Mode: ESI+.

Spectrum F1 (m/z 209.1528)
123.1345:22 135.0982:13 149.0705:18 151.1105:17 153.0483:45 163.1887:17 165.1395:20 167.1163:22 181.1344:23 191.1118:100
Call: The ion is C13H21O2+. This scan alone may not settle the call. Some main peaks are unassigned, so the spectrum may be mixed. Retention time: 9.6 min.

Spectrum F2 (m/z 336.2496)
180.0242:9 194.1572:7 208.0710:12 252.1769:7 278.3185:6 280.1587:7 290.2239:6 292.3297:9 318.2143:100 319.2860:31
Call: Ion formula probably C18H35NNaO3+. This ion alone may not settle the call. Retention time: 9.6 min.

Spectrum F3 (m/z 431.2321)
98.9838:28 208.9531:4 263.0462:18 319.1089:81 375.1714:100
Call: Neutral losses: C4H8 to 375.1714. Formula candidates: C25H36O4P+, score 0.28. Retention time: 9.6 min.

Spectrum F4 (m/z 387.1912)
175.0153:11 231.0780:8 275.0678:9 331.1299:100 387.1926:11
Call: Neutral losses: C4H8 to 331.1299. Formula candidates: C19H32O6P+, score 0.56; C24H28NaO3+, score 0.09. The first would be C19H31O6P as [M+H]+. Assuming C19H32O6P+: fragment formulas: 331.1299 C15H24O6P+, 275.0678 C11H16O6P+, 231.0780 C10H16O4P+, 175.0153 C6H8O4P+. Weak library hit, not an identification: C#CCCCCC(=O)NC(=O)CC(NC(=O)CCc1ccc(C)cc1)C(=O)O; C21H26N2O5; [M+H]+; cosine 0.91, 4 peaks. Retention time: 9.7 min.

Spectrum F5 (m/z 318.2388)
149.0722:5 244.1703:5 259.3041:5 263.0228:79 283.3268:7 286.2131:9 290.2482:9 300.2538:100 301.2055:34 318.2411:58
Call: The ion is C18H33NNaO2+. This ion alone may not settle the call. Some main peaks are unassigned, so the spectrum may be mixed. Retention time: 9.8 min.

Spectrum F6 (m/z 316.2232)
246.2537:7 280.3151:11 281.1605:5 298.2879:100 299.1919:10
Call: The ion is C18H31NNaO2+. This ion alone may not settle the call. Some main peaks are unassigned, so the spectrum may be mixed. Retention time: 9.8 min.

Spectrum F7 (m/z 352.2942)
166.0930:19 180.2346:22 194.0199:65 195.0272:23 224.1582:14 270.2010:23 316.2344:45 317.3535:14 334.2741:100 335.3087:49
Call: The ion is C20H38N3O2+. This scan alone may not settle the call. Some main peaks are unassigned, so the spectrum may be mixed. Retention time: 9.9 min.

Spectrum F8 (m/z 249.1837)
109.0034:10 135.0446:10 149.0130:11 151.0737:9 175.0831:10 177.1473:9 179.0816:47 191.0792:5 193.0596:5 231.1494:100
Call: The ion is C16H25O2+. This scan alone may not settle the call. Some main peaks are unassigned, so the spectrum may be mixed. Retention time: 9.9 min.

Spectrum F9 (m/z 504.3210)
319.1090:6[C17H20O4P+] 375.1715:100[C21H28O4P+] 431.2335:71[C25H36O4P+ (loss of C4H11N)] 487.2965:21[C29H44O4P+ (loss of NH3)]
Call: Ion formula probably C29H47NO4P+. Retention time: 10.0 min.
Possible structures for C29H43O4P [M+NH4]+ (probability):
  CC(C)(C)c1cc2c(c(C(C)(C)C)c1)OP(=O)(O)Oc1c(cc(C(C)(C)C)cc1C(C)(C)C)C2 (47%)
  other (53%)

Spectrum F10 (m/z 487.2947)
319.1087:18[C17H20O4P+] 375.1713:100[C21H28O4P+] 431.2334:15[C25H36O4P+ (loss of C4H8)]
Call: [M+H]+ of C29H43O4P; best candidate, uncertain: CC(C)(C)c1cc2c(c(C(C)(C)C)c1)OP(=O)(O)Oc1c(cc(C(C)(C)C)cc1C(C)(C)C)C2. Retention time: 10.0 min.
Possible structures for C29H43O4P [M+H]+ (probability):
  CC(C)(C)c1cc2c(c(C(C)(C)C)c1)OP(=O)(O)Oc1c(cc(C(C)(C)C)cc1C(C)(C)C)C2 (53%)
  CC(C)(C)c1ccc2c(C(C)(C)C)c1Cc1c(C(C)(C)C)ccc(c1C(C)(C)C)OP(=O)(O)O2 (4%)
  COP1(=O)Oc2c(cc(C(C)(C)C)cc2C(C)(C)C)-c2cc(C(C)(C)C)cc(C(C)(C)C)c2O1 (4%)
  CC(C)(C)c1cc2c(c(C(C)(C)C)c1)Cc1c(cc(C(C)(C)C)cc1C(C)(C)C)OP(=O)(O)O2 (4%)
  other (35%)

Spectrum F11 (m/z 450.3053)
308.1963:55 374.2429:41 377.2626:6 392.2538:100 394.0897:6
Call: No confident match or formula. Retention time: 10.0 min.

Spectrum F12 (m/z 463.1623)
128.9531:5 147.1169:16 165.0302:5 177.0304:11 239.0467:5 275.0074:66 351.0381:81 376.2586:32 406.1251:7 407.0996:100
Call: Fragments with one fitting formula: 147.1169 C11H15+. Retention time: 10.1 min.

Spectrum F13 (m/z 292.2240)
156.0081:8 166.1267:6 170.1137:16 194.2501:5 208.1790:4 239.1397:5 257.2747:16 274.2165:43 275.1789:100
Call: Ion formula probably C16H31NNaO2+. This ion alone may not settle the call. Some main peaks are unassigned, so the spectrum may be mixed. Retention time: 10.3 min.

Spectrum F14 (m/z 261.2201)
135.0674:11 149.0826:16 161.1123:8 163.1014:17 173.1224:8 177.1551:8 187.1546:8 215.2689:7 233.2217:7 243.2104:100[C18H27+ (loss of H2O)]
Call: Ion C18H29O+, likely [M+H]+ of C18H28O; structure open. Retention time: 10.4 min.

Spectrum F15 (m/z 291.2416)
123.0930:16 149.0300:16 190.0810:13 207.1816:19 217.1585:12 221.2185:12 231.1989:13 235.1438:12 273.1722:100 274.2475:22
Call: Ion formula probably C18H31N2O+. This scan alone may not settle the call. Some main peaks are unassigned, so the spectrum may be mixed. Retention time: 10.4 min.

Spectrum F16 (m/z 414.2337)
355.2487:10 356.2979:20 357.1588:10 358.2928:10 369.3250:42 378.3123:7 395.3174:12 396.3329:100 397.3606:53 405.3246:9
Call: The ion is C21H33N3NaO4+. This ion alone may not settle the call. Retention time: 10.4 min.

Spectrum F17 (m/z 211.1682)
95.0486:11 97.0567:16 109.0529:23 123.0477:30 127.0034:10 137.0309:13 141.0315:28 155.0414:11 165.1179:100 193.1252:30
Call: Ion formula probably C13H23O2+. This scan alone may not settle the call. Some main peaks are unassigned, so the spectrum may be mixed. Retention time: 10.5 min.

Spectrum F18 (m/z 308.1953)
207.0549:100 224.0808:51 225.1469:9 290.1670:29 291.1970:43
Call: The ion is C16H26N3O3+. This scan alone may not settle the call. Some main peaks are unassigned, so the spectrum may be mixed. Retention time: 10.5 min.

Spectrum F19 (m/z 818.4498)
101.0594:8[C5H9O2+] 111.0438:30[C6H7O2+] 129.0544:34[C6H9O3+] 183.1014:38[C10H15O3+] 201.1119:100[C10H17O4+] 255.1588:20[C14H23O4+] 311.1482:8[C16H23O6+] 329.1590:13[C16H25O7+] 383.2058:6[C20H31O7+] 401.2162:25[C20H33O8+]
Call: [M+NH4]+ of C40H64O16; best candidate, uncertain: O=C1CCCCC(=O)OCCCCOC(=O)CCCCC(=O)OCCCCOC(=O)CCCCC(=O)OCCCCOC(=O)CCCCC(=O)OCCCCO1. Retention time: 10.7 min.
Possible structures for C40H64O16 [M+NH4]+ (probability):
  O=C1CCCCC(=O)OCCCCOC(=O)CCCCC(=O)OCCCCOC(=O)CCCCC(=O)OCCCCOC(=O)CCCCC(=O)OCCCCO1 (61%)
  other (39%)

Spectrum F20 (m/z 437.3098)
308.1964:78[C16H26N3O3+] 374.2433:50[C21H32N3O3+ (loss of C2H9NO)] 392.2540:100[C21H34N3O4+ (loss of C2H7N)]
Call: Ion formula probably C23H41N4O4+. Retention time: 10.8 min.

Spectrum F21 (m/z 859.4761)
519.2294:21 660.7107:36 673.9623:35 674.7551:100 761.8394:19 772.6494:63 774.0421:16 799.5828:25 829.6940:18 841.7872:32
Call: Ion formula probably C42H71N2O16+. This ion alone may not settle the call. Some main peaks are unassigned, so the spectrum may be mixed. Retention time: 10.9 min.

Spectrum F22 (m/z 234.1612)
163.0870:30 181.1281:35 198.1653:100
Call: Ion formula probably C12H25ClNO+. This scan alone may not settle the call. Some main peaks are unassigned, so the spectrum may be mixed. Retention time: 10.9 min.

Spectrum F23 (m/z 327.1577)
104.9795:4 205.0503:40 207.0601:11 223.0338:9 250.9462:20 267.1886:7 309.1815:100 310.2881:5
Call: The ion is C20H23O4+. This scan alone may not settle the call. Some main peaks are unassigned, so the spectrum may be mixed. Retention time: 10.9 min.

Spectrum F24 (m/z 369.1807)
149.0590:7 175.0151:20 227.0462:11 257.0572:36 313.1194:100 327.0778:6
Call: Ion formula probably C21H25N2O4+. This scan alone may not settle the call. Retention time: 11.1 min.

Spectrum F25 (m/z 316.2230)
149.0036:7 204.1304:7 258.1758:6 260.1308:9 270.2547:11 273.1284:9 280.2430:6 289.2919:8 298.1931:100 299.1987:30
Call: Ion formula probably C18H31NNaO2+. This ion alone may not settle the call. Retention time: 11.1 min.

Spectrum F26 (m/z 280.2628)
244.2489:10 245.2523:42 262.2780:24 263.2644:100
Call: Ion formula probably C18H34NO+. This scan alone may not settle the call. Some main peaks are unassigned, so the spectrum may be mixed. Retention time: 11.2 min.

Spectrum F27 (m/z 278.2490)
95.0854:10[C7H11+] 109.1011:9[C8H13+] 123.1169:9[C9H15+] 137.1326:8[C10H17+] 149.1327:9[C11H17+] 163.1484:10[C12H19+] 177.1640:7[C13H21+] 243.2110:34[C18H27+ (loss of H2O + NH3)] 261.2214:74[C18H29O+ (loss of NH3)] 278.2478:100[C18H32NO+ precursor]
Call: Ion formula probably C18H32NO+. Retention time: 11.3 min.

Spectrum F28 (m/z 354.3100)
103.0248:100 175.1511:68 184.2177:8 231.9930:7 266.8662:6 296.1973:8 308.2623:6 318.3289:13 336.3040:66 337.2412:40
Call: Reads as siloxane background ion. This scan alone may not settle the call. Retention time: 11.4 min.

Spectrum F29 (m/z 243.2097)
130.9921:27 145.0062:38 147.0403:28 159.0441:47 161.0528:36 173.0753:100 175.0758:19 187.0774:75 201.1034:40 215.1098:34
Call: The ion is C18H27+. This scan alone may not settle the call. Some main peaks are unassigned, so the spectrum may be mixed. Retention time: 11.4 min.

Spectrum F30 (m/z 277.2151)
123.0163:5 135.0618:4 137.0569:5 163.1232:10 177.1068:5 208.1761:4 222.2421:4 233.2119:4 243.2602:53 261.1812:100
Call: The ion is C18H29O2+. This scan alone may not settle the call. Some main peaks are unassigned, so the spectrum may be mixed. Retention time: 11.5 min.

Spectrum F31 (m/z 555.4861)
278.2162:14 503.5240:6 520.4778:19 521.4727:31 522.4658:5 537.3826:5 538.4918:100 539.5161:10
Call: Ion formula probably C36H63N2O2+. This scan alone may not settle the call. Some main peaks are unassigned, so the spectrum may be mixed. Retention time: 11.5 min.

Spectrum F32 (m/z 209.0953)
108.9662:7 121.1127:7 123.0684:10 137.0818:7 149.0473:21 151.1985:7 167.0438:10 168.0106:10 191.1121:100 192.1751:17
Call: The ion is C15H13O+. This scan alone may not settle the call. Some main peaks are unassigned, so the spectrum may be mixed. Retention time: 11.5 min.

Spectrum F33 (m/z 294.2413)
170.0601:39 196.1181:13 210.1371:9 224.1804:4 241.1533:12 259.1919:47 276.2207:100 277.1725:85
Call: Ion formula probably C18H32NO2+. Some main peaks are unassigned, so the spectrum may be mixed. Retention time: 11.6 min.

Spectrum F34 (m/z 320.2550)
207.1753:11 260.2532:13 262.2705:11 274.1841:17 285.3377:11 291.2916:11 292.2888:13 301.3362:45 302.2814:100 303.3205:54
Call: Ion formula probably C18H35NNaO2+. This ion alone may not settle the call. Retention time: 11.6 min.

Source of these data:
Organism or sample type: Homo sapiens
MS platform: LTQ Orbitrap Velos
Time: 18 hours
Method: lipidomics, positive mode
Treatment: MERS-CoV delta16 mutant infection
Material: Calu-3 2B4 cells
Study: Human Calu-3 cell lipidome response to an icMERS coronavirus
